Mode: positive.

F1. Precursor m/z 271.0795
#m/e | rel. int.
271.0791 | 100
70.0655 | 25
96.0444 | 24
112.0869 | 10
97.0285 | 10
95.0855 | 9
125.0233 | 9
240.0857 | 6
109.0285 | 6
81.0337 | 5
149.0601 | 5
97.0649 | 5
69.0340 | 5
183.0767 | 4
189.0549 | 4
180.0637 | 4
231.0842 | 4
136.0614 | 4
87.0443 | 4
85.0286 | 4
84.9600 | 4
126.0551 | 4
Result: Low-mass fragments fit 126.0551 C6H8NO2+, 112.0869 C5H10N3+, 97.0285 C5H5O2+, 95.0855 C7H11+, 87.0443 C4H7O2+, 85.0286 C4H5O2+, 81.0337 C5H5O+, 70.0655 C4H8N+, 69.0340 C4H5O+. Often a marker: 70.0655 (proline immonium); isomers are possible. Observed at 0.4 min.

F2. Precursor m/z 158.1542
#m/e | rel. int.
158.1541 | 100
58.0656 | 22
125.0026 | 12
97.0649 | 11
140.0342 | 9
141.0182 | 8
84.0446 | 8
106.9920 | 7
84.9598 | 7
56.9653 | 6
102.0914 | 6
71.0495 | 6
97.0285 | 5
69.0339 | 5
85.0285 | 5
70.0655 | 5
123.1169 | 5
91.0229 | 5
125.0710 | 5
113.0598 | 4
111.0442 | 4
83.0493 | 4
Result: Likely formula C9H19NO ([M+H]+, ion C9H20NO+). Observed at 0.4 min.

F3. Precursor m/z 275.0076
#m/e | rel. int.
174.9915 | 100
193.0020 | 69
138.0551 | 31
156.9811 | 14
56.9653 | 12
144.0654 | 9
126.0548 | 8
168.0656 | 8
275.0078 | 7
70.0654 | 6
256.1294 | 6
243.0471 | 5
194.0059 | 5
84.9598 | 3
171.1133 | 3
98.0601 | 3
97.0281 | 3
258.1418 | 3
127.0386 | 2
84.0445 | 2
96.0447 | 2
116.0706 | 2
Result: Likely metal adduct ion. Observed at 0.4 min.

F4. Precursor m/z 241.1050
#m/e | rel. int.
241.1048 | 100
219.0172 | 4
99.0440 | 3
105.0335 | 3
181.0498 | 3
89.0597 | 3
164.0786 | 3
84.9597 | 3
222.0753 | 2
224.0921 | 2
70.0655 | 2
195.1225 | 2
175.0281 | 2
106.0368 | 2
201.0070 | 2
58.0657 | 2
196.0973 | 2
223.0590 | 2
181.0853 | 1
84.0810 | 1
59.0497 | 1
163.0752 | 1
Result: Low-mass fragments fit 89.0597 C4H9O2+, 84.0810 C5H10N+, 70.0655 C4H8N+, 59.0497 C3H7O+, 58.0657 C3H8N+. Often a marker: 89.0597 (polyethylene glycol unit), 84.0810 (lysine or pipecolate immonium), 70.0655 (proline immonium); isomers are possible. Observed at 0.4 min.

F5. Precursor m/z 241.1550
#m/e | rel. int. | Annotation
241.1548 | 100 | C12H21N2O3+ (precursor)
196.0967 | 7 | C10H14NO3+ (C2H7N lost)
164.0695 | 5 | 
97.0285 | 4 | C5H5O2+ (C7H16N2O lost)
148.0756 | 3 | C9H10NO+ (C3H11NO2 lost)
85.0288 | 3 | C4H5O2+ (C8H16N2O lost)
99.0442 | 3 | C5H7O2+ (C7H14N2O lost)
127.0395 | 3 | C6H7O3+ (C6H14N2 lost)
224.1033 | 3 | 
70.0655 | 2 | C4H8N+ (C8H13NO3 lost)
109.0286 | 2 | C6H5O2+ (C6H16N2O lost)
58.0657 | 2 | C3H8N+ (C9H13NO3 lost)
87.0442 | 2 | C4H7O2+ (C8H14N2O lost)
128.1071 | 2 | C7H14NO+ (C5H7NO2 lost)
126.0548 | 2 | C6H8NO2+ (C6H13NO lost)
73.0287 | 2 | C3H5O2+ (C9H16N2O lost)
222.0762 | 2 | 
89.0598 | 2 | 
133.0497 | 2 | 
69.0339 | 2 | C4H5O+ (C8H16N2O2 lost)
105.0334 | 1 | C7H5O+ (C5H16N2O2 lost)
187.0605 | 1 | 
Result: Tentative composition C12H21N2O3+. Observed at 0.4 min.

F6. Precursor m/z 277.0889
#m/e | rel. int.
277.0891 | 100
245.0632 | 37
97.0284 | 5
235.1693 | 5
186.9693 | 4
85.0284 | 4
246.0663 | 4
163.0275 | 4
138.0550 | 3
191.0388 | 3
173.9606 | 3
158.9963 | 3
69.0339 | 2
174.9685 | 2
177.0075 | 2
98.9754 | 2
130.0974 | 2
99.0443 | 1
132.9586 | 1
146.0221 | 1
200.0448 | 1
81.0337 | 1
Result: Likely metal adduct ion. Observed at 0.3 min.

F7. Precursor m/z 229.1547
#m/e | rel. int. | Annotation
229.1548 | 100 | C11H21N2O3+ (precursor)
142.0864 | 14 | C7H12NO2+ (C4H9NO lost)
70.0655 | 10 | C4H8N+ pyrrolinium (proline/pyrrolidine immonium)
112.0870 | 3 | 
60.0813 | 3 | C3H10N+ protonated trimethylamine
194.0811 | 2 | 
124.0758 | 2 | C7H10NO+ (C4H11NO2 lost)
98.0601 | 1 | C5H8NO+ (C6H13NO2 lost)
86.0602 | 1 | C4H8NO+ (C7H13NO2 lost)
58.0656 | 1 | C3H8N+ (C8H13NO3 lost)
170.0809 | 1 | C8H12NO3+ (C3H9N lost)
114.0550 | 1 | C5H8NO2+ (C6H13NO lost)
175.9768 | 1 | 
141.0655 | 1 | C6H9N2O2+ (C5H12O lost)
97.0286 | 1 | C5H5O2+ (C6H16N2O lost)
143.0900 | 1 | 
182.0812 | 1 | 
211.0592 | 1 | 
174.9919 | 1 | 
211.1082 | 1 | 
168.0742 | 1 | 
212.0901 | 1 | 
Result: [M]+ of C11H21N2O3, probably Tmap, CC(C(=O)N1CCCC1C(=O)[O-])[N+](C)(C)C. Observed at 0.4 min.
Ranked candidates for C11H20N2O3 [M]+: Tmap, CC(C(=O)N1CCCC1C(=O)[O-])[N+](C)(C)C: 0.77; none of these: 0.23

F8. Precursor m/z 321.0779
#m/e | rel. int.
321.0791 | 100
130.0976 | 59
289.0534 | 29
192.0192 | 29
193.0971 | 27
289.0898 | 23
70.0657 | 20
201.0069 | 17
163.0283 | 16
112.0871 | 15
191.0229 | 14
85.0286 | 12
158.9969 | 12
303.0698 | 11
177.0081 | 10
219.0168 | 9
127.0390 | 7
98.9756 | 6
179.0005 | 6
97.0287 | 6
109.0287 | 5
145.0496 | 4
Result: Low-mass fragments fit 109.0287 C6H5O2+, 97.0287 C5H5O2+, 85.0286 C4H5O2+, 70.0657 C4H8N+. Often a marker: 70.0657 (proline immonium); isomers are possible. Observed at 0.3 min.

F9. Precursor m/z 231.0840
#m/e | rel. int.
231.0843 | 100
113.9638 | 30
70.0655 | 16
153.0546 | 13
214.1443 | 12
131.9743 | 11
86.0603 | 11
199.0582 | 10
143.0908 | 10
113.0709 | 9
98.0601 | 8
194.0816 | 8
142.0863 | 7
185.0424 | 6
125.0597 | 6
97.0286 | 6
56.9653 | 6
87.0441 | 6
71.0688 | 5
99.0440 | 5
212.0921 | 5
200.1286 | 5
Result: Mass differences fit CH4O to 199.0582, C2H6O to 185.0424. Low-mass fragments fit 113.0709 C5H9N2O+, 98.0601 C5H8NO+, 87.0441 C4H7O2+, 86.0603 C4H8NO+, 70.0655 C4H8N+. Often a marker: 70.0655 (proline immonium); isomers are possible. Observed at 0.4 min.

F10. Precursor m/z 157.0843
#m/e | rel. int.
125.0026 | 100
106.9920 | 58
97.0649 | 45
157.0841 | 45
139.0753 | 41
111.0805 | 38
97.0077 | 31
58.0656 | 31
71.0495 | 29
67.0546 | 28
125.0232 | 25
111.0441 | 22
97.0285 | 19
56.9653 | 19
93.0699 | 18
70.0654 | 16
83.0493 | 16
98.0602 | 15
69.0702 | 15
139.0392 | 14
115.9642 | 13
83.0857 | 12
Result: Low-mass fragments fit 98.0602 C5H8NO+, 93.0699 C7H9+, 83.0857 C6H11+, 83.0493 C5H7O+, 71.0495 C4H7O+, 69.0702 C5H9+, 67.0546 C5H7+. Observed at 0.4 min.

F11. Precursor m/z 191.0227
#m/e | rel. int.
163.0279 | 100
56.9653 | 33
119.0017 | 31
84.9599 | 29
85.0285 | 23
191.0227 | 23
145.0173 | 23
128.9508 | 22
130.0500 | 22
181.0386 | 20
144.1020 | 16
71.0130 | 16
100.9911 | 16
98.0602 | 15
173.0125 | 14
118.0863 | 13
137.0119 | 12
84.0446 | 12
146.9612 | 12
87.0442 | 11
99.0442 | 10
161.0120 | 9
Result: Reads as calcium adduct ion (CaC5H11O5+). Observed at 0.4 min.

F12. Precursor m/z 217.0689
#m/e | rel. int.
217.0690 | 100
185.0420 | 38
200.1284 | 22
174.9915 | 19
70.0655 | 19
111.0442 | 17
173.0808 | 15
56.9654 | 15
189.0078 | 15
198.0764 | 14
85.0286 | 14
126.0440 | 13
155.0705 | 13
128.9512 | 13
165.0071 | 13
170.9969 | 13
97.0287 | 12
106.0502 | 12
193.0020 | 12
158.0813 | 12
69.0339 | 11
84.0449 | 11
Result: Mass differences fit CH4O to 185.0420. Low-mass fragments fit 155.0705 C8H11O3+, 111.0442 C6H7O2+, 106.0502 C3H8NO3+, 85.0286 C4H5O2+, 84.0449 C4H6NO+, 70.0655 C4H8N+. Often a marker: 84.0449 (glutamate or glutamine fragment), 70.0655 (proline immonium); isomers are possible. Observed at 0.4 min.

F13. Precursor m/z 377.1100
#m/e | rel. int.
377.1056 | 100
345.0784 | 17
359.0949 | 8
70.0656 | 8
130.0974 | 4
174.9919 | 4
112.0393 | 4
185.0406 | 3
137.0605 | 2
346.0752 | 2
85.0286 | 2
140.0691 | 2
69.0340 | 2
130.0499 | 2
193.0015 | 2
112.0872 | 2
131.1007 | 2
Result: Low-mass fragments fit 137.0605 C8H9O2+, 130.0974 C5H12N3O+, 130.0499 C5H8NO3+, 112.0393 C5H6NO2+, 85.0286 C4H5O2+, 70.0656 C4H8N+, 69.0340 C4H5O+. Often a marker: 70.0656 (proline immonium); isomers are possible. Observed at 0.4 min.

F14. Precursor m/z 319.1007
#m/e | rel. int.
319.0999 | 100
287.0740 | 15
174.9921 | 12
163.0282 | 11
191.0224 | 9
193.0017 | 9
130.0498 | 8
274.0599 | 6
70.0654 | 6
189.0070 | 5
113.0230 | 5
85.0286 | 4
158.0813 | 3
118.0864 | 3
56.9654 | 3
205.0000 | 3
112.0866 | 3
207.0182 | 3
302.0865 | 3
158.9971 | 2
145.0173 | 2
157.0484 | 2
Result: Mass differences fit CH4O to 287.0740, C6H10O5 to 157.0484. Low-mass fragments fit 158.0813 C7H12NO3+, 130.0498 C5H8NO3+, 118.0864 C5H12NO2+, 113.0230 C5H5O3+, 112.0866 C5H10N3+, 85.0286 C4H5O2+, 70.0654 C4H8N+. Often a marker: 70.0654 (proline immonium); isomers are possible. Observed at 0.4 min.

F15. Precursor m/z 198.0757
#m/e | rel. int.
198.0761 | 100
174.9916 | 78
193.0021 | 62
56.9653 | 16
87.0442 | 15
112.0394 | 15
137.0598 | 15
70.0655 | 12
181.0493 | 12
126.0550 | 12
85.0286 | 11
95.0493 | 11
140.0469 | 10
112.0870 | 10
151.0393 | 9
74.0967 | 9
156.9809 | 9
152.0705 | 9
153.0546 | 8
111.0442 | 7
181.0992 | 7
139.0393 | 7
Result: Reads as calcium adduct ion (CaC3H16N3O4+). Observed at 0.4 min.

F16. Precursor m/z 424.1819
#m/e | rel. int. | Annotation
227.0917 | 100 | C11H15O5+ (C6H15NO6 lost)
167.0703 | 91 | C9H11O3+
177.0547 | 66 | C10H9O3+
209.0813 | 54 | C11H13O4+
228.0956 | 14 | 
149.0599 | 12 | C9H9O2+
291.0732 | 11 | C14H13NO6+•
85.0286 | 9 | C4H5O2+
178.0583 | 9 | 
168.0743 | 8 | 
155.0704 | 4 | 
121.0647 | 4 | 
210.0845 | 4 | 
159.0448 | 3 | 
174.9920 | 3 | 
145.0496 | 3 | 
137.0596 | 3 | 
195.0652 | 3 | 
165.0551 | 3 | 
217.0691 | 2 | 
205.0017 | 2 | 
193.0019 | 2 | 
Result: Tentatively COc1cc(C(O)C(CO)OC2OC(CO)C(O)C(O)C2O)cc(OC)c1O or a related isomer (C17H26O11, [M+NH4]+). Observed at 0.4 min.
Ranked candidates for C17H26O11 [M+NH4]+: COc1cc(C(O)C(O)CO)cc(OC)c1OC1OC(CO)C(O)C(O)C1O: 0.15; COc1cc(C(O)C(CO)OC2OC(CO)C(O)C(O)C2O)cc(OC)c1O: 0.13; COc1cc(C(OC2OC(CO)C(O)C(O)C2O)C(O)CO)cc(OC)c1O: 0.12; COc1cc(C(O)C(O)COC2OC(CO)C(O)C(O)C2O)cc(OC)c1O: 0.03; none of these: 0.57

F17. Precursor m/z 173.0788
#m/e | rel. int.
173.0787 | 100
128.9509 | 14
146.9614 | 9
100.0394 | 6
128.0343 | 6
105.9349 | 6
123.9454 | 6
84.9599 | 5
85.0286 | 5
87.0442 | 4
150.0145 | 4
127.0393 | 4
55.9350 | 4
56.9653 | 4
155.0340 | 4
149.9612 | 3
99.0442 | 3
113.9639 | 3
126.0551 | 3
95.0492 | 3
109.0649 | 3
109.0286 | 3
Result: Tentative composition C6H14NaO4+. This scan alone may not settle the call. Observed at 0.4 min.

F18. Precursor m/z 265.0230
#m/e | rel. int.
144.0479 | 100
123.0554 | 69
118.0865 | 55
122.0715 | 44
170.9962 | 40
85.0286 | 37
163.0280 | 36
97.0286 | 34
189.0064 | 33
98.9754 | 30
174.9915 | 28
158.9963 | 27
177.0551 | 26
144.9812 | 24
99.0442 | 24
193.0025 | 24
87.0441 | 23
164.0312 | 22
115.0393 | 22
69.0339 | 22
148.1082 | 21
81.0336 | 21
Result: Reads as calcium adduct ion (CaC7H13O8+). This scan alone may not settle the call. Observed at 0.4 min.

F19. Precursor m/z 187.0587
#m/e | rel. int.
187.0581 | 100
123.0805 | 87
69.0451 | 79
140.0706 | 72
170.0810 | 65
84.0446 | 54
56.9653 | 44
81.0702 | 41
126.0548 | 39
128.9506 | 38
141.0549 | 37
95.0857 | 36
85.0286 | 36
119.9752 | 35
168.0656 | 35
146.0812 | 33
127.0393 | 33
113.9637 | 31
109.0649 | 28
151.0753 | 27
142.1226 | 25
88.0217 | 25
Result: Tentative composition C6H12NaO5+. The call may need more than this one scan. Some main peaks are unassigned, so the spectrum may be mixed. Observed at 0.4 min.

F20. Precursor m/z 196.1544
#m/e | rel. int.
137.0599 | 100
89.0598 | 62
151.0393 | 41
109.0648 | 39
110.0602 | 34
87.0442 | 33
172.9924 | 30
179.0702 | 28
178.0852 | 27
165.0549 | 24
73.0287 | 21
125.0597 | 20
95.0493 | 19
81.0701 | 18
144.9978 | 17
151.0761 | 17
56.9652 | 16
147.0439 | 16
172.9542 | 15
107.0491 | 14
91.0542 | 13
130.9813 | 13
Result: Composition C8H22NO4+; not identified further. This scan alone may not settle the call. Some main peaks are unassigned, so the spectrum may be mixed. Observed at 0.4 min.

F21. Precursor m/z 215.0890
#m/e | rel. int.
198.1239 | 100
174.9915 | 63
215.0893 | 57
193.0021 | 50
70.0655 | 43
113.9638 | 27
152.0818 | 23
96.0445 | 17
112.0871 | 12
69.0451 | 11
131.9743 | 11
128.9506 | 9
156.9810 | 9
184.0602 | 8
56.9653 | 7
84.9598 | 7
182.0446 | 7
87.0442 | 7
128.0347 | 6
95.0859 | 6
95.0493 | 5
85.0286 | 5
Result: Low-mass fragments fit 152.0818 C7H10N3O+, 87.0442 C4H7O2+, 70.0655 C4H8N+, 69.0451 C3H5N2+. Often a marker: 70.0655 (proline immonium); isomers are possible. Observed at 0.4 min.

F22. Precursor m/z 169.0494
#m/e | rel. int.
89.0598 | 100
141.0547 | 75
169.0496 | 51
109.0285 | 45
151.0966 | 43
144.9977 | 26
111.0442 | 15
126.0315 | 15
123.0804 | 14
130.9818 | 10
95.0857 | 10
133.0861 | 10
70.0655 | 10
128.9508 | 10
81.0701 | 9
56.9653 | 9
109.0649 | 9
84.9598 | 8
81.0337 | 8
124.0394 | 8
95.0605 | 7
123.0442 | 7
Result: Likely formula C8H8O4 ([M+H]+, ion C8H9O4+). Observed at 0.4 min.

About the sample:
Organism or sample type: Homo sapiens
Mass spectrometer: Q Exactive
Time: day 8
Material: arm skin swab
Extract: ethanol-water (9:1)
Method: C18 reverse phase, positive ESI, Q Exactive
Keywords: SEED, untargeted metabolomics, fecal
Repository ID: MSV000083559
